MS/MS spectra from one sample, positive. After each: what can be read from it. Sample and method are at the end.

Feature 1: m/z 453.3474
453.3476 (int. 96) C29H45N2O2+ precursor
330.2254 (int. 9)
329.2222 (int. 100) C20H29N2O2+
311.2121 (int. 2)
227.1545 (int. 3)
188.1302 (int. 2)
187.1231 (int. 6) C12H15N2+
Interpretation: Ion formula probably C29H45N2O2+. (p = 0.54). RT = 250 s

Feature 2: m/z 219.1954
191.1431 (int. 8)
177.0908 (int. 2)
151.0754 (int. 4)
149.0963 (int. 4)
141.0004 (int. 9)
137.0599 (int. 2)
135.0805 (int. 5)
119.0494 (int. 2)
111.0441 (int. 8)
107.0855 (int. 3)
107.0703 (int. 8) C4H11O3+
105.0446 (int. 2)
101.0961 (int. 17) C6H13O+
95.0492 (int. 7)
89.0597 (int. 50)
83.0855 (int. 7) C6H11+
83.0491 (int. 7) C5H7O+
81.0699 (int. 9) C6H9+
70.0370 (int. 3)
69.0336 (int. 100) C4H5O+
57.0702 (int. 31) C4H9+
55.0546 (int. 12) C4H7+
Interpretation: Likely formula C12H26O3 ([M+H]+, ion C12H27O3+). (p = 0.77). RT = 253 s

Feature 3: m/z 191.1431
191.1430 (int. 100) C13H19O+ precursor
173.1328 (int. 2) C13H17+ loss of H2O
163.1482 (int. 2) C12H19+ loss of CO
163.1114 (int. 1) C11H15O+ loss of C2H4
149.0961 (int. 2) C10H13O+ loss of C3H6
145.1012 (int. 2) C11H13+ loss of C2H6O
135.1172 (int. 1) C10H15+ loss of C3H4O
135.0803 (int. 2) C9H11O+ loss of C4H8
133.1014 (int. 1) C10H13+ loss of C3H6O
133.0654 (int. 1) C9H9O+ loss of C4H10
131.0855 (int. 3) C10H11+ loss of C3H8O
131.0492 (int. 5)
121.1011 (int. 3) C9H13+ loss of C4H6O
121.0650 (int. 2) C8H9O+ loss of C5H10
119.0856 (int. 1) C9H11+ loss of C4H8O
107.0854 (int. 4) C8H11+ loss of C5H8O
105.0698 (int. 1) C8H9+ loss of C5H10O
95.0856 (int. 1) C7H11+ loss of C6H8O
93.0700 (int. 1) C7H9+ loss of C6H10O
71.0492 (int. 2) C4H7O+
69.0700 (int. 1) C5H9+
69.0336 (int. 14) C4H5O+
Interpretation: Likely formula C13H18O ([M+H]+, ion C13H19O+). (p = 0.71). RT = 258 s.
Chance of each structure for C13H18O [M+H]+: Damascenone, CC=CC(=O)C1=C(C)C=CCC1(C)C (0.17); 4-[(E)-but-2-enylidene]-3,5,5-trimethylcyclohex-2-en-1-one, CC=CC=C1C(C)=CC(=O)CC1(C)C (0.14); 4,8,8a-trimethyl-1,4a,5,6-tetrahydronaphthalen-2-one, CC1=CC(=O)CC2(C)C(C)=CCCC12 (0.05); not listed (0.64)

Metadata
Sample origin: Aspergillus sp.
Instrument: LTQ Orbitrap XL
Genome: JAGMTT000000000
Strain: MEXU 27854
Data set: Acapulco Bay Aspergillus sp ACA9 for publication
